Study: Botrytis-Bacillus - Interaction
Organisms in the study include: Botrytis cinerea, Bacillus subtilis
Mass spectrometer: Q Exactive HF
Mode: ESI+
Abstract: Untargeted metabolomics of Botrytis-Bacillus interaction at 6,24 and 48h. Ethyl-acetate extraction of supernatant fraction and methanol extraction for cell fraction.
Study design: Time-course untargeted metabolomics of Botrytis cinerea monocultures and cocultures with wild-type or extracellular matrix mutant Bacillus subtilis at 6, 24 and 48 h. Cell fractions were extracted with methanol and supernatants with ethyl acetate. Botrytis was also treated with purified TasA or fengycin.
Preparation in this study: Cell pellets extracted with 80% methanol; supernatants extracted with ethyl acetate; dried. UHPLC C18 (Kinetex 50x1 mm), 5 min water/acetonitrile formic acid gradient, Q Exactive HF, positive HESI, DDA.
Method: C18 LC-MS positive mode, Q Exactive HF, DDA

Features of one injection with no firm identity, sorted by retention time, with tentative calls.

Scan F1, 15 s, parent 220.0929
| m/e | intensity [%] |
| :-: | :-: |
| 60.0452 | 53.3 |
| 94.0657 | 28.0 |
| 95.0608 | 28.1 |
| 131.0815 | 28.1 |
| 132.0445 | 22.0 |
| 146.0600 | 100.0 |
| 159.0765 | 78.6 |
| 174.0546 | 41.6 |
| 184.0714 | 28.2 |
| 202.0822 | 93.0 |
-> Best ion formula, uncertain: C7H14N3O5+.
Fragment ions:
- 60.0452 C2H6NO+
- 94.0657 C6H8N+
- 95.0608 C5H7N2+
- 131.0815 C5H11N2O2+
- 159.0765 C6H11N2O3+
- 184.0714 C7H10N3O3+
- 202.0822 C7H12N3O4+

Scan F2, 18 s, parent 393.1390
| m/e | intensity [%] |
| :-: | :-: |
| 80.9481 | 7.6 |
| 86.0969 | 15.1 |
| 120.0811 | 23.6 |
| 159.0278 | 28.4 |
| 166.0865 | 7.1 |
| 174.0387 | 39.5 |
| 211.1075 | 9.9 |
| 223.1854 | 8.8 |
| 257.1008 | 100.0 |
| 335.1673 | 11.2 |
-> Fragments with one fitting formula: 120.0811 C8H10N+, 86.0969 C5H12N+.

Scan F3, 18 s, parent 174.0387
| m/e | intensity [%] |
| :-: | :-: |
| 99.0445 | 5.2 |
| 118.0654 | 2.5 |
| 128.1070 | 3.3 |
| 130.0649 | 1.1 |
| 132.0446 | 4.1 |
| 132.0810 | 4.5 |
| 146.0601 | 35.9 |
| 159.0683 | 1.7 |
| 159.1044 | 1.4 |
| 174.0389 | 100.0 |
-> Ion formula C5H5N5NaO+; adduct and structure open. This ion alone may not settle the call.

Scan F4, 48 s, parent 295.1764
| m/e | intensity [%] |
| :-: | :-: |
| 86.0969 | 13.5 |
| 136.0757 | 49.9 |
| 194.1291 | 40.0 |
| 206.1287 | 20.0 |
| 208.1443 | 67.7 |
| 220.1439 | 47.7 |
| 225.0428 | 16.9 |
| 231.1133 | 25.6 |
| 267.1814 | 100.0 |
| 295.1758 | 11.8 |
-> Best ion formula, uncertain: C14H23N4O3+.
Fragment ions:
- 86.0969 C5H12N+
- 136.0757 C8H10NO+
- 194.1291 C10H16N3O+
- 206.1287 C11H16N3O+
- 208.1443 C11H18N3O+
- 220.1439 C12H18N3O+
- 231.1133 C13H15N2O2+
- 267.1814 C13H23N4O2+
- 295.1758 C14H23N4O3+ (precursor)

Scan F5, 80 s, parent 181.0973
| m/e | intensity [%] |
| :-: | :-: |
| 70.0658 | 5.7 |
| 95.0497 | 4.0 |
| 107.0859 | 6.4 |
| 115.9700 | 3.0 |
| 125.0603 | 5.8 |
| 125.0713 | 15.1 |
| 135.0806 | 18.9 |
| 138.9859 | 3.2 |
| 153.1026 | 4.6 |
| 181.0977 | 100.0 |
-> Ion formula C9H13N2O2+; adduct and structure open.
Fragment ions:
- 70.0658 C4H8N+
- 95.0497 C6H7O+
- 107.0859 C8H11+
- 125.0603 C7H9O2+
- 125.0713 C6H9N2O+
- 153.1026 C8H13N2O+
- 181.0977 C9H13N2O2+ (precursor)

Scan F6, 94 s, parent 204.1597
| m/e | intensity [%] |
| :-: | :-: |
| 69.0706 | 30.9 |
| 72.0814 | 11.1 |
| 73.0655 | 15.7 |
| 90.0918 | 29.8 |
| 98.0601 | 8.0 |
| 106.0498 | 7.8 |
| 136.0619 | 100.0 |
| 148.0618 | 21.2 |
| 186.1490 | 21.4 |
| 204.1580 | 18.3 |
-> Likely formula C10H21NO3 ([M+H]+, ion C10H22NO3+).

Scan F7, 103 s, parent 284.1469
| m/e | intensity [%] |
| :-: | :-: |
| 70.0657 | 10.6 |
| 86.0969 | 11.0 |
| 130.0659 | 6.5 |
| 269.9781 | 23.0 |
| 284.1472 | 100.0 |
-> Likely formula C12H23NO5 ([M+Na]+, ion C12H23NNaO5+). This ion alone may not settle the call.
Fragment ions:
- 70.0657 C4H8N+
- 86.0969 C5H12N+
- 130.0659 C9H8N+
- 284.1472 C12H23NNaO5+ (precursor)

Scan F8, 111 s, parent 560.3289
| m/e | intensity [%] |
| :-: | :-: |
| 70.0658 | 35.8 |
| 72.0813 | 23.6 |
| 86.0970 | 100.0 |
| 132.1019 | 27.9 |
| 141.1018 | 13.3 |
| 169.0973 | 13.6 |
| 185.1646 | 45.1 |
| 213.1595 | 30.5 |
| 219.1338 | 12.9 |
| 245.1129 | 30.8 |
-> Likely formula C25H45N5O9 ([M+H]+, ion C25H46N5O9+).
Fragment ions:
- 70.0658 C4H8N+
- 72.0813 C4H10N+
- 86.0970 C5H12N+
- 132.1019 C6H14NO2+
- 141.1018 C7H13N2O+
- 169.0973 C8H13N2O2+
- 185.1646 C10H21N2O+
- 213.1595 C11H21N2O2+
- 219.1338 C9H19N2O4+
- 245.1129 C10H17N2O5+

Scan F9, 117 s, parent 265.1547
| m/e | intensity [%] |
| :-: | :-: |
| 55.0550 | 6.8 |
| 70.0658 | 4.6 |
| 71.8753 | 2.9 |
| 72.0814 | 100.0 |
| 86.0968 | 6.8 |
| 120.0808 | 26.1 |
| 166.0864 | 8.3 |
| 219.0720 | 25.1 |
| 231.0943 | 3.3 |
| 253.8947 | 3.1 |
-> [M+H]+ of C14H20N2O3; probably Valylphenylalanine, CC(C)C(N)C(=O)NC(Cc1ccccc1)C(=O)O or a near isomer. Class: Carboxylic acids and derivatives.
Fragment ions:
- 55.0550 C4H7+
- 70.0658 C4H8N+
- 72.0814 C4H10N+
- 86.0968 C5H12N+
- 120.0808 C8H10N+
- 166.0864 C9H12NO2+
Chance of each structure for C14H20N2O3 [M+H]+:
- Valylphenylalanine, CC(C)C(N)C(=O)NC(Cc1ccccc1)C(=O)O 0.37
- other 0.63

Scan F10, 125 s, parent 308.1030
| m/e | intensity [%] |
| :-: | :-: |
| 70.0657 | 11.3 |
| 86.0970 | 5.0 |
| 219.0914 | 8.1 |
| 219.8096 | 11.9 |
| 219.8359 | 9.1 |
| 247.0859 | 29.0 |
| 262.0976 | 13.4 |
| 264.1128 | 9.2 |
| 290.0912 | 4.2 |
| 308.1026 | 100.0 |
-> Likely formula C17H13N3O3 ([M+H]+, ion C17H14N3O3+).

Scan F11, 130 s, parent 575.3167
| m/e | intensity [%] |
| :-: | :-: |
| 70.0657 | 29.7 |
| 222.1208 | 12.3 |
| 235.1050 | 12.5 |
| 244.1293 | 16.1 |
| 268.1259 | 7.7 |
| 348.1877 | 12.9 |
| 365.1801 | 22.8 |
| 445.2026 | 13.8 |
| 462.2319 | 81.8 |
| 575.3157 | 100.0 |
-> [M+Na]+ of C26H44N6O7; a weak lead is CCC(C)C(NC(=O)C(N)CC(N)=O)C(=O)N1CCCC1C(=O)N1CCCC1C(=O)NC(CC(C)C)C(=O)O or something close to it.
Fragment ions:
- 70.0657 C4H8N+
- 244.1293 C10H18N3O4+
- 268.1259 C7H18N5O6+
- 348.1877 C13H26N5O6+
- 365.1801 C15H26N4NaO5+
- 462.2319 C20H33N5NaO6+
- 575.3157 C26H44N6NaO7+ (precursor)
Chance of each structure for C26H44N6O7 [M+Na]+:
- CCC(C)C(NC(=O)C(N)CC(N)=O)C(=O)N1CCCC1C(=O)N1CCCC1C(=O)NC(CC(C)C)C(=O)O 0.43
- CCC(C)C(NC(=O)C1CCCN1C(=O)C1CCCN1C(=O)C(NC(=O)C(N)CC(N)=O)C(C)CC)C(=O)O (in silico) 0.03
- other 0.54

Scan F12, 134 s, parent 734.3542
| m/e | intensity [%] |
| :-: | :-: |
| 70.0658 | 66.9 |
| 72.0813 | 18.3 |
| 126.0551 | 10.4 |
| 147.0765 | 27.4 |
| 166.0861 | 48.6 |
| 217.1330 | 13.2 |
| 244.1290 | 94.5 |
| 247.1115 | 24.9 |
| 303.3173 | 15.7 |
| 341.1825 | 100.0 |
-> Likely formula C34H51N7O9S ([M+H]+, ion C34H52N7O9S+).
Fragment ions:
- 70.0658 C4H8N+
- 72.0813 C4H10N+
- 126.0551 C6H8NO2+
- 147.0765 C5H11N2O3+
- 166.0861 C9H12NO2+
- 244.1290 C10H18N3O4+
- 341.1825 C15H25N4O5+

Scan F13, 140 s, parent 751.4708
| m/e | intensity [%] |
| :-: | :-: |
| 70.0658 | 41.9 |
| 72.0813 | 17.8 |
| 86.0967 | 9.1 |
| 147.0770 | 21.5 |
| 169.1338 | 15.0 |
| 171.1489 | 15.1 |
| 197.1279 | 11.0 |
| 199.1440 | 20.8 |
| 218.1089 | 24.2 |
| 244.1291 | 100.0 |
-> Likely formula C36H62N8O9 ([M+H]+, ion C36H63N8O9+).
Fragment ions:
- 70.0658 C4H8N+
- 72.0813 C4H10N+
- 86.0967 C5H12N+
- 147.0770 C5H11N2O3+
- 169.1338 C9H17N2O+
- 171.1489 C9H19N2O+
- 197.1279 C10H17N2O2+
- 199.1440 C10H19N2O2+
- 218.1089 C17H14+•
- 244.1291 C10H18N3O4+

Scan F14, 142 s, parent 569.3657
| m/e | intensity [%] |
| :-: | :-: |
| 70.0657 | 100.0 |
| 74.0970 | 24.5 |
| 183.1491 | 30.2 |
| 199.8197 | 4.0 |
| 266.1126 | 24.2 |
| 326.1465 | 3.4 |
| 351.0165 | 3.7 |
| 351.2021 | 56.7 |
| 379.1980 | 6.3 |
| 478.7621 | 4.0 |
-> Fragments with one fitting formula: 74.0970 C4H12N+, 70.0657 C4H8N+.

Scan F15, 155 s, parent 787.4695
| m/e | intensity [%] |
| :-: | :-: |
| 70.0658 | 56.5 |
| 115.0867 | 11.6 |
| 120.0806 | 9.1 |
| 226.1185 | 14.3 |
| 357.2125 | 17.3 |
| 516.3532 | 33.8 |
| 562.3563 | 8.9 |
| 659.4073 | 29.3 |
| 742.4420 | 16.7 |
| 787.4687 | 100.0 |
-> Likely formula C37H64N8O9 ([M+Na]+, ion C37H64N8NaO9+). This ion alone may not settle the call.
Fragment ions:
- 70.0658 C4H8N+
- 115.0867 C5H11N2O+
- 120.0806 C8H10N+
- 226.1185 C10H16N3O3+
- 659.4073 C27H56N8NaO9+
- 787.4687 C37H64N8NaO9+ (precursor)
